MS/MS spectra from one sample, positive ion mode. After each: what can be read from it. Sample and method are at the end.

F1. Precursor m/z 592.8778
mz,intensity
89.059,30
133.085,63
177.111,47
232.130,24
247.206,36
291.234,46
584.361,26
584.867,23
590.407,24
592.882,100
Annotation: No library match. No confident formula. Low-mass fragments fit 89.059 C4H9O2+. Possible markers: 89.059 (polyethylene glycol unit). RT = 6.3 min

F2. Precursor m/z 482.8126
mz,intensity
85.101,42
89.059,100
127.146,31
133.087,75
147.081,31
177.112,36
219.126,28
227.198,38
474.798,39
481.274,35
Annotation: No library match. No confident formula. Low-mass fragments fit 89.059 C4H9O2+, 85.101 C6H13+. Possible markers: 89.059 (polyethylene glycol unit). RT = 6.3 min

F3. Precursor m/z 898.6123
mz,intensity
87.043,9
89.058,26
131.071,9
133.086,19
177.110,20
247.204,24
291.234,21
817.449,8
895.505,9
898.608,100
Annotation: Ion formula probably C45H88NO16+. A better scan would help confirm this. RT = 6.3 min

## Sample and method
Organism: Homo sapiens
Mass spectrometer: maXis
Study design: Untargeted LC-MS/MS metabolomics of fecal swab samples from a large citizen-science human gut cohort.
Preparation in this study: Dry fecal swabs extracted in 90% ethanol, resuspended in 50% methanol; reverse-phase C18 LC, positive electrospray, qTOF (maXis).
Clinical group: healthy
Material: feces
Extract: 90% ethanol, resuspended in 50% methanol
Project: AmericanGut3K dataset
